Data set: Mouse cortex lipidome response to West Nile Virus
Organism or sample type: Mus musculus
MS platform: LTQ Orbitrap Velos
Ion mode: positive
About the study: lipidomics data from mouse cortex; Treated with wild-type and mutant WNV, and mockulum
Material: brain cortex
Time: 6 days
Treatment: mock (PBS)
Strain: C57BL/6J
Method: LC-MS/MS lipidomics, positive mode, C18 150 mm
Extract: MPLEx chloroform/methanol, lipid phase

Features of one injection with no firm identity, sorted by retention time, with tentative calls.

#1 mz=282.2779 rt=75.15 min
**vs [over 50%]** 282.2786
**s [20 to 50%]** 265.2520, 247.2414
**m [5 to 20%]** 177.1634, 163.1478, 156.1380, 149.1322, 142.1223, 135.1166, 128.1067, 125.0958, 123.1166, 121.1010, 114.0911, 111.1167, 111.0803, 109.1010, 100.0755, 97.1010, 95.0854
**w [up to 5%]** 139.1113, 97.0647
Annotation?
Tentatively the lipid FA 18:1 amide (C18H35NO, [M+H]+).
Annotated peaks: m/z 95.0854 C7H11+ loss of C11H25NO | m/z 97.0647 C6H9O+ loss of C12H27N | m/z 97.1010 C7H13+ loss of C11H23NO | m/z 100.0755 C5H10NO+ loss of C13H26 | m/z 109.1010 C8H13+ loss of C10H23NO | m/z 111.0803 C7H11O+ loss of C11H25N | m/z 111.1167 C8H15+ loss of C10H21NO | m/z 114.0911 C6H12NO+ loss of C12H24 | m/z 121.1010 C9H13+ loss of C9H23NO | m/z 123.1166 C9H15+ loss of C9H21NO | m/z 125.0958 C8H13O+ loss of C10H23N | m/z 128.1067 C7H14NO+ loss of C11H22 | m/z 135.1166 C10H15+ loss of C8H21NO | m/z 139.1113 C9H15O+ loss of C9H21N | m/z 142.1223 C8H16NO+ loss of C10H20 | m/z 149.1322 C11H17+ loss of C7H19NO | m/z 156.1380 C9H18NO+ loss of C9H18 | m/z 247.2414 C18H31+ loss of H2O + NH3 | m/z 265.2520 C18H33O+ loss of NH3 | m/z 282.2786 precursor

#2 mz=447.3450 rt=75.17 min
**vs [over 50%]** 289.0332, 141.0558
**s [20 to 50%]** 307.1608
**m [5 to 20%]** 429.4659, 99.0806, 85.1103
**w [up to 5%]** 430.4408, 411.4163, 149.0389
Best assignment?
Ion C28H47O4+, likely [M+H]+ of C28H46O4; structure open. Some main peaks are unassigned, so the spectrum may be mixed.

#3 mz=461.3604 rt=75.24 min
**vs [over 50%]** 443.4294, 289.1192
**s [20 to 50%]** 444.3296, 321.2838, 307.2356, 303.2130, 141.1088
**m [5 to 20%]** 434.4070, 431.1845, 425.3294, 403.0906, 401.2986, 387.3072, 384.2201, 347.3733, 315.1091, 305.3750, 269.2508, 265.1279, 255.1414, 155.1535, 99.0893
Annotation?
Best ion formula, uncertain: C29H49O4+. Another ion of the same compound would help confirm this. Some main peaks are unassigned, so the spectrum may be mixed.

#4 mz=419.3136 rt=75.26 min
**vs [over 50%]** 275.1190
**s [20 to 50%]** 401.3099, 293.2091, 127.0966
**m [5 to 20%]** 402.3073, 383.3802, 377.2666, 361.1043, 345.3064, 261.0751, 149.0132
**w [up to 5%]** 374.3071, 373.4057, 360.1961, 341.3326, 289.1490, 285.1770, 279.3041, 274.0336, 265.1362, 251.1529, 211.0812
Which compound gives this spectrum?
Best ion formula, uncertain: C26H43O4+. Some main peaks are unassigned, so the spectrum may be mixed.

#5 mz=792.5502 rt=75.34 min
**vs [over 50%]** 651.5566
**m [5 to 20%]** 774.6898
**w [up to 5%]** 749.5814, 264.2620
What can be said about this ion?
Best ion formula, uncertain: C45H79NO8P+.

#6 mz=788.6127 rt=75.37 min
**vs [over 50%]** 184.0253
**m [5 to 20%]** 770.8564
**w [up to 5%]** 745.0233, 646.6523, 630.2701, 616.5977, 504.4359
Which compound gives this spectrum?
Best ion formula, uncertain: C44H87NO8P+. This scan alone may not settle the call.

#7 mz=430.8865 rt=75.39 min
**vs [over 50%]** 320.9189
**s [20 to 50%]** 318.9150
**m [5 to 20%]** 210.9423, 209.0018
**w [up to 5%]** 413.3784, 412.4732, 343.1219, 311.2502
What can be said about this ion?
Best ion formula, uncertain: C9H16Cl6O4P+. The selected precursor is its M+2 isotope peak.

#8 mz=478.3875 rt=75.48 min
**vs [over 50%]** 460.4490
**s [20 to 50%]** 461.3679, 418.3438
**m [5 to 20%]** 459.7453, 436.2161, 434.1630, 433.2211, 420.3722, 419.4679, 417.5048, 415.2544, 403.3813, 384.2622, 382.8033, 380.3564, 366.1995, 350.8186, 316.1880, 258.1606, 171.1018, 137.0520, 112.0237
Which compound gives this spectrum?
Best ion formula, uncertain: C29H52NO4+.
